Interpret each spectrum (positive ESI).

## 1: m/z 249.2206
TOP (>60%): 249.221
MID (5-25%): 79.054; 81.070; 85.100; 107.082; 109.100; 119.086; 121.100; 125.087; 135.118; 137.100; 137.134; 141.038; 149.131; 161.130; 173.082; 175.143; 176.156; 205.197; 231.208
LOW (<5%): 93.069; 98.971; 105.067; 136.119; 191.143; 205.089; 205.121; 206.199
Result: Composition C17H29O+; not identified further. RT = 316 s

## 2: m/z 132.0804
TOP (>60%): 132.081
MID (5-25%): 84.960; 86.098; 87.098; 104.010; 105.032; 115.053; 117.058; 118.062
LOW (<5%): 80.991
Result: Ion formula probably C9H10N+. RT = 118 s

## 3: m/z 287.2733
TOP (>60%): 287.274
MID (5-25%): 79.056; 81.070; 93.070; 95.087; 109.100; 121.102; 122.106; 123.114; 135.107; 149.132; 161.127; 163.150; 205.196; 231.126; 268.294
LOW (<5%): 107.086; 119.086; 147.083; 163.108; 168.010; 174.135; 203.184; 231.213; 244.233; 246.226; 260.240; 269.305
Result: Composition C21H35+; not identified further. RT = 436 s

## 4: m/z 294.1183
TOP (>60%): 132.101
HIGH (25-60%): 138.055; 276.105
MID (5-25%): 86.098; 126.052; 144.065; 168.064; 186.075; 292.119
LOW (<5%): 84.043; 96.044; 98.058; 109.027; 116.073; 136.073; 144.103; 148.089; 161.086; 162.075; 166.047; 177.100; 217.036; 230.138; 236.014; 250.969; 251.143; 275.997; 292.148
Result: Ion C11H20NO8+, likely [M+H]+ of C11H19NO8; structure open. Class: Organooxygen compounds. RT = 31 s.
Chance of each structure for C11H19NO8 [M+H]+: 0.25 N-Acetylmuramic Acid, CC(=O)NC1C(O)OC(CO)C(O)C1OC(C)C(=O)O | 0.13 2-Acetamido-4-O-(1-carboxyethyl)-2-deoxyglucose, CC(=O)NC1C(O)OC(CO)C(OC(C)C(=O)O)C1O | 0.11 CC(=O)NC1C(O)OC(COC(=O)C(C)O)C(O)C1O | 0.07 CC(=O)NC1C(O)OC(CO)C(O)C1OCCC(=O)O | 0.06 CC(=O)NC1C(O)OC(CO)C(O)C1OC(=O)C(C)O | 0.38 other
Peak assignments: 132.101 = C6H14NO2+ | 138.055 = C7H8NO2+ | 144.065 = C6H10NO3+ | 186.075 = C8H12NO4+

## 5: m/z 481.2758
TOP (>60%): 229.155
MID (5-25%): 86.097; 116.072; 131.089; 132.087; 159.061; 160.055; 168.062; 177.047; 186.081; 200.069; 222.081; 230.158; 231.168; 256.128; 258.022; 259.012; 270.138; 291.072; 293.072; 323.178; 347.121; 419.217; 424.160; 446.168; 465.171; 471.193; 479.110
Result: Fragments with one fitting formula: 86.097 C5H12N+. RT = 131 s

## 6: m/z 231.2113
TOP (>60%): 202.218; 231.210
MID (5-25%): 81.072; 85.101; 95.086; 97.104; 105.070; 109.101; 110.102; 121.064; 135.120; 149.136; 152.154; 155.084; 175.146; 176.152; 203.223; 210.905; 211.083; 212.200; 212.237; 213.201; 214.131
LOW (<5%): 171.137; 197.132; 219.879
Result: Composition C17H27+; not identified further. A better scan would help confirm this. RT = 315 s

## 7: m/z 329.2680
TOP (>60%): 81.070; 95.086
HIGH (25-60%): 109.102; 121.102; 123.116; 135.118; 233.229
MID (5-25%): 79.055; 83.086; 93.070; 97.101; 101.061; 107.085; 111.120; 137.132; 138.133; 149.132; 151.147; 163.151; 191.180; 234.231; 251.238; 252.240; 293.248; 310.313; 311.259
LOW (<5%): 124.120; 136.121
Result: [M+H]+ of C19H36O4; a weak lead is Avocadene 1-acetate, C=CCCCCCCCCCCCC(O)CC(O)COC(C)=O or something close to it. Class: Fatty Acyls. RT = 392 s.
Chance of each structure for C19H36O4 [M+H]+: 0.66 Avocadene 1-acetate, C=CCCCCCCCCCCCC(O)CC(O)COC(C)=O | 0.07 [(3R,5R)-1,3-dihydroxyheptadec-16-en-5-yl] acetate, C=CCCCCCCCCCCC(CC(O)CCO)OC(C)=O | 0.05 3,5-dihydroxyheptadec-16-enyl acetate, C=CCCCCCCCCCCC(O)CC(O)CCOC(C)=O | 0.04 1,5-dihydroxyheptadec-16-en-3-yl acetate, C=CCCCCCCCCCCC(O)CC(CCO)OC(C)=O | 0.18 other
Peak assignments: 79.055 = C6H7+ | 81.070 = C6H9+ | 83.086 = C6H11+ | 93.070 = C7H9+ | 95.086 = C7H11+ | 97.101 = C7H13+ | 107.085 = C8H11+ | 109.102 = C8H13+ | 121.102 = C9H13+ | 123.116 = C9H15+ | 137.132 = C10H17+ | 149.132 = C11H17+ | 251.238 = C17H31O+ loss of C2H6O3 | 293.248 = C19H33O2+ loss of 2 H2O | 311.259 = C19H35O3+ loss of H2O

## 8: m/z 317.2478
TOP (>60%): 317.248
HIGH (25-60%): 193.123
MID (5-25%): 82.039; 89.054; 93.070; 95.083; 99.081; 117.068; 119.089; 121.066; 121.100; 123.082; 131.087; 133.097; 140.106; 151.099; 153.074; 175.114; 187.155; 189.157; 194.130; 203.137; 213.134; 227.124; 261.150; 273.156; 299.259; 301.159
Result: Ion formula probably C21H33O2+. RT = 238 s

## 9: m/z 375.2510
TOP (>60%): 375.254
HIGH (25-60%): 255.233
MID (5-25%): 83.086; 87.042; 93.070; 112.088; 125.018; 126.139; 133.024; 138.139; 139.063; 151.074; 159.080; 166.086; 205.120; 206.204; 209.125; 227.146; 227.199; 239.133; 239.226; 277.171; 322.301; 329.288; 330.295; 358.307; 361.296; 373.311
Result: Fragments with one fitting formula: 93.070 C7H9+, 83.086 C6H11+. RT = 422 s

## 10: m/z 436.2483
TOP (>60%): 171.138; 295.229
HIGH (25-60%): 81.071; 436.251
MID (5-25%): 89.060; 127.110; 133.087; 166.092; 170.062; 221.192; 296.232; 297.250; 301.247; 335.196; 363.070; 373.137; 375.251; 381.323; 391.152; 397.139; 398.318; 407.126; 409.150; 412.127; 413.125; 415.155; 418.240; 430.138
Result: Ion formula probably C27H34NO4+. RT = 309 s

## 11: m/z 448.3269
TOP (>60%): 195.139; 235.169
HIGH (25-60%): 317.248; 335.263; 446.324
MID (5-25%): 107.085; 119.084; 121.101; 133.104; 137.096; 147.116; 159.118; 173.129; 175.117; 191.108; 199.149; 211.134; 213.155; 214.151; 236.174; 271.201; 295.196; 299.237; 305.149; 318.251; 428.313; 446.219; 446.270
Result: Ion formula probably C23H46NO7+. RT = 263 s.
Peak assignments: 107.085 = C8H11+ | 119.084 = C9H11+ | 121.101 = C9H13+ | 137.096 = C9H13O+ | 147.116 = C11H15+ | 195.139 = C12H19O2+ | 199.149 = C15H19+ | 211.134 = C12H19O3+ | 235.169 = C15H23O2+ | 299.237 = C21H31O+ | 317.248 = C21H33O2+

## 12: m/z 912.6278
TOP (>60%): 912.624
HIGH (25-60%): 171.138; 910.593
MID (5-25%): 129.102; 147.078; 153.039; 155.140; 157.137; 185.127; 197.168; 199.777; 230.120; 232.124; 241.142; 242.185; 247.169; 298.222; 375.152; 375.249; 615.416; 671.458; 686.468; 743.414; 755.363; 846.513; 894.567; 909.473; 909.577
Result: Ion formula probably C52H86N3O10+. This ion alone may not settle the call. RT = 309 s.
Peak assignments: 129.102 = C6H13N2O+ | 153.039 = C4H9O6+ | 171.138 = C10H19O2+ | 185.127 = C9H17N2O2+ | 232.124 = C18H16+• | 241.142 = C13H21O4+ | 242.185 = C12H24N3O2+ | 247.169 = C16H23O2+ | 375.152 = C16H25NO9+• | 375.249 = C18H35N2O6+ | 615.416 = C36H57NO7+• | 671.458 = C36H65NO10+• | 686.468 = C36H66N2O10+• | 912.624 = precursor

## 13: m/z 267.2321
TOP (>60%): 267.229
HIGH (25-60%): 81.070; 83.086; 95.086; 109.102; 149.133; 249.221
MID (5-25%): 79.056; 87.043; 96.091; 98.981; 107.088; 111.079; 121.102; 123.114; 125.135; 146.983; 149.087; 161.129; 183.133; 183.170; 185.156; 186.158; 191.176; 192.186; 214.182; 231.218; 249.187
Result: Precursor loses H2O to 249.221. Fragments with one fitting formula: 121.102 C9H13+, 95.086 C7H11+, 83.086 C6H11+, 81.070 C6H9+. RT = 348 s

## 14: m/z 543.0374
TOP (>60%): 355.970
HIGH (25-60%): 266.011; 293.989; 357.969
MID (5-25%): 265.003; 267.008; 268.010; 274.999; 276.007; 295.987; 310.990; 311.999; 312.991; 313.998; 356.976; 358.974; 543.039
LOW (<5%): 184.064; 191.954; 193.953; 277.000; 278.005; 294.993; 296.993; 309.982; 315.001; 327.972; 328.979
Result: Tentative formulas, best first: C20H19N2O12S2+, score 0.10. RT = 207 s

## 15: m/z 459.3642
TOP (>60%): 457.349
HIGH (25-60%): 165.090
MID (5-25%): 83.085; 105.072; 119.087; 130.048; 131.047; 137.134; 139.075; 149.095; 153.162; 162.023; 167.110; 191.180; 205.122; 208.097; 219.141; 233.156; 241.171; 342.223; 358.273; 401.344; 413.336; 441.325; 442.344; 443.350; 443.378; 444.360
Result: Fragments with one fitting formula: 83.085 C6H11+. RT = 438 s

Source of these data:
Source: Homo sapiens
Mass spectrometer: maXis impact HD
Sample: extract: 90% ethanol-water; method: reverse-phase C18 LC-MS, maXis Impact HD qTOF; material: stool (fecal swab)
Project: American Gut Phase 1 - Metabolomics
Tags: human, stool, fecal, metabolome
Accession: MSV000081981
